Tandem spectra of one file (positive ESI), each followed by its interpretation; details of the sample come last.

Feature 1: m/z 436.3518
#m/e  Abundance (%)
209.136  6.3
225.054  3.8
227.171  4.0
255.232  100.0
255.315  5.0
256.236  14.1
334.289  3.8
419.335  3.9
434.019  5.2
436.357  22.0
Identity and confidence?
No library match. Candidate ion formulas, none certain: C25H46N3O3+ (score 0.10, explains 54%). It comes off at 455 s.

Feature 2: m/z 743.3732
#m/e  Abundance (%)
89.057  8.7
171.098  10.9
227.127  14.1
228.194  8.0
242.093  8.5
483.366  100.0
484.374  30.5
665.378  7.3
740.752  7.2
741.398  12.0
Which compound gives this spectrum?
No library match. No confident formula. It comes off at 382 s.

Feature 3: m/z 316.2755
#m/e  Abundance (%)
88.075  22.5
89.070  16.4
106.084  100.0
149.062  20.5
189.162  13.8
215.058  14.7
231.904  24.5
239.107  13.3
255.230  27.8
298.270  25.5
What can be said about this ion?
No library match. No confident formula. Small ions: 89.070 C3H9N2O+, 88.075 C4H10NO+. It comes off at 357 s.

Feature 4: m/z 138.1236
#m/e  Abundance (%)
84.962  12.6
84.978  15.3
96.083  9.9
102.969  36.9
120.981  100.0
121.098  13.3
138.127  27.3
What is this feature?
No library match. No confident formula. Neutral losses: NH3 to 121.098. It comes off at 281 s.

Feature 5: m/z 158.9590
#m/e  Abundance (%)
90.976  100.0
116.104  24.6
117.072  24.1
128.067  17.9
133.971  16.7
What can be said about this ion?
Reads as inorganic or metal-containing ion. This scan alone may not settle the call. Confidence 0.69. It comes off at 574 s.

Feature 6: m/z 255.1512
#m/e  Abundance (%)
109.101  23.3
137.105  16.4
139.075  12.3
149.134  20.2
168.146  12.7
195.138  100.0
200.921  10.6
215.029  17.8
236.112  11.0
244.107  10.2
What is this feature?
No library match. Candidate ion formulas, none certain: C14H24O2P+ (score 0.10, explains 39%). Small ions: 149.134 C11H17+. It comes off at 269 s.

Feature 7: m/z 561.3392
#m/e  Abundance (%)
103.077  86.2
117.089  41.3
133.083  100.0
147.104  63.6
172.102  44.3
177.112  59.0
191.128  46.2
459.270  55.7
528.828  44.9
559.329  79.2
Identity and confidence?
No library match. No confident formula. It comes off at 292 s.

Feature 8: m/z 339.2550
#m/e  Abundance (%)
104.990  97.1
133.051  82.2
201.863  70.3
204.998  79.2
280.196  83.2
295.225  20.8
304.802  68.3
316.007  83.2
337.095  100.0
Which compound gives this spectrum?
Ion formula probably C18H36NaO4+. This scan alone may not settle the call. It comes off at 496 s.

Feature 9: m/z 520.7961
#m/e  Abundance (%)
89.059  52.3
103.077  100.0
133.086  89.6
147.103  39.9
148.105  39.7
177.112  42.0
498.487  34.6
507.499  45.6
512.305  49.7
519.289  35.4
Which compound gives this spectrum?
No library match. No confident formula. Small ions: 103.077 C5H11O2+, 89.059 C4H9O2+. Possible markers: 89.059 (polyethylene glycol unit). It comes off at 219 s.

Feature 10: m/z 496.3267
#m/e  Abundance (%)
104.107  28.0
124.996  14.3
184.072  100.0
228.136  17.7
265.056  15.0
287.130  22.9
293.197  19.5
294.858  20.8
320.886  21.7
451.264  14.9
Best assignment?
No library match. No confident formula. Small ions: 104.107 C5H14NO+. Possible markers: 104.107 (choline). It comes off at 354 s.

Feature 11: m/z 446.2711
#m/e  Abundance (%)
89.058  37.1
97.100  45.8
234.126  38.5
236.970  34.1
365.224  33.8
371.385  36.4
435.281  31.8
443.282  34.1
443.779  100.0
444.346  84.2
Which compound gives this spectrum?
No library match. No confident formula. Small ions: 97.100 C7H13+, 89.058 C4H9O2+. Possible markers: 89.058 (polyethylene glycol unit). It comes off at 392 s.

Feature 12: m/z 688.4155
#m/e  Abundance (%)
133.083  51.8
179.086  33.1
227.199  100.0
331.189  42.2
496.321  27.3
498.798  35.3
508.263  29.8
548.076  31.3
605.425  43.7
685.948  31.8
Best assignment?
Ion formula probably C33H64NNaO10P+. Another ion of the same compound would help confirm this. It comes off at 385 s.

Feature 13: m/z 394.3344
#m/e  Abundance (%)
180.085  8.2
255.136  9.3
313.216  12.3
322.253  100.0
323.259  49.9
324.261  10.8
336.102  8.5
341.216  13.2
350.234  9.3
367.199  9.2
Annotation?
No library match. Candidate ion formulas, none certain: C24H44NO3+ (score 0.26, explains 53%). It comes off at 538 s.

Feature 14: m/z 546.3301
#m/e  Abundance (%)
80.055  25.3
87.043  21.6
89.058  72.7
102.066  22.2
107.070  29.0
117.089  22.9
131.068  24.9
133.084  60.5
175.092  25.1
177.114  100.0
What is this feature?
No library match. No confident formula. Small ions: 89.058 C4H9O2+, 87.043 C4H7O2+. Possible markers: 89.058 (polyethylene glycol unit). It comes off at 306 s.

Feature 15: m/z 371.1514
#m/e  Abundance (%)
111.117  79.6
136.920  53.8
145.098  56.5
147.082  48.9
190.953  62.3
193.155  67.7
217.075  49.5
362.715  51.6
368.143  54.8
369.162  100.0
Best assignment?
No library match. No confident formula. Small ions: 111.117 C8H15+. It comes off at 371 s.

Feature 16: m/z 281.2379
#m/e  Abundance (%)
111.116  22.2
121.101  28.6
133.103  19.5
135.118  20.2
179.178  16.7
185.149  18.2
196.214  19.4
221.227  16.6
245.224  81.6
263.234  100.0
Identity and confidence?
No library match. No confident formula. It comes off at 446 s.

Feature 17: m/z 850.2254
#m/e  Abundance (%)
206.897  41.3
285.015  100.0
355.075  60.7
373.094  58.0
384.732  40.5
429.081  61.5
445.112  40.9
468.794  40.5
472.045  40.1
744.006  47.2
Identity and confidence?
Reads as siloxane background ion. This scan alone may not settle the call. Confidence 0.91. It comes off at 564 s.

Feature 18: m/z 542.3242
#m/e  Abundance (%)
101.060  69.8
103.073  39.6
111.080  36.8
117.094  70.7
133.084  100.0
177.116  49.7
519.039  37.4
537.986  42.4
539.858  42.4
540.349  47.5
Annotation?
Ion formula probably C24H48NO12+. This scan alone may not settle the call. It comes off at 319 s.

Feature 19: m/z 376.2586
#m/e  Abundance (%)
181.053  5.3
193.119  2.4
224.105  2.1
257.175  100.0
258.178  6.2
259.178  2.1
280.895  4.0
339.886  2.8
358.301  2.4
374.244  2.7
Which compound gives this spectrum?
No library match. Candidate ion formulas, none certain: C21H34N3O3+ (score 0.13, explains 54%). It comes off at 214 s.

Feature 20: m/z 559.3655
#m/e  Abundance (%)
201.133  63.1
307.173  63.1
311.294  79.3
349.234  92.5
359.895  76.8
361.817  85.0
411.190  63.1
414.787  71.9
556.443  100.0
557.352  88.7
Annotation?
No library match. No confident formula. It comes off at 419 s.

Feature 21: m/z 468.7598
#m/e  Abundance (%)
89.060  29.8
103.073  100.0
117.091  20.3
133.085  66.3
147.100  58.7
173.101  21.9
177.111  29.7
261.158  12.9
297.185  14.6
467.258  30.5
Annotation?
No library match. No confident formula. Small ions: 89.060 C4H9O2+. Possible markers: 89.060 (polyethylene glycol unit). It comes off at 215 s.

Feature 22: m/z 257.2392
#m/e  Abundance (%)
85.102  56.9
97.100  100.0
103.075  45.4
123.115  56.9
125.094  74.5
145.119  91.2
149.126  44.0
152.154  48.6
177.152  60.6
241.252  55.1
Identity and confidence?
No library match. No confident formula. It comes off at 457 s.

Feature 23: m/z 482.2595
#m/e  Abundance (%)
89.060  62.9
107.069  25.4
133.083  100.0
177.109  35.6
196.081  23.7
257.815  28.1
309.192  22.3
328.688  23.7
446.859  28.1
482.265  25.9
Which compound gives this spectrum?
Ion formula probably C19H41NNaO11+. Another ion of the same compound would help confirm this. Some main peaks are unassigned, so the spectrum may be mixed. It comes off at 225 s.

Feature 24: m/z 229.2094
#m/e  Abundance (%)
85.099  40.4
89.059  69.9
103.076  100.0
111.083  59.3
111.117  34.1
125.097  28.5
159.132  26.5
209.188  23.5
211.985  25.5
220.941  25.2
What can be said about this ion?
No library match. No confident formula. It comes off at 419 s.

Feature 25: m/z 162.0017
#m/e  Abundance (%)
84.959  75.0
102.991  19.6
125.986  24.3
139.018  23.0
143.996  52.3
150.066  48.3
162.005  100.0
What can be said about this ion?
Reads as inorganic or metal-containing ion. This scan alone may not settle the call. Confidence 0.58. It comes off at 238 s.

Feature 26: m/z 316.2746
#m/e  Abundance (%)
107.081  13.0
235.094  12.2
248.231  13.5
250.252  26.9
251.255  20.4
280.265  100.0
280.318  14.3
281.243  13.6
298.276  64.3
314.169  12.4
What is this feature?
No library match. No confident formula. It comes off at 287 s.

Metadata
Sample origin: Homo sapiens
Mass spectrometer: maXis
Sample: method: C18 reverse phase, ESI positive, maXis; clinical group: healthy; extract: ethanol-water 1:1; material: facial skin swab
Dataset: Shiseido skin samples
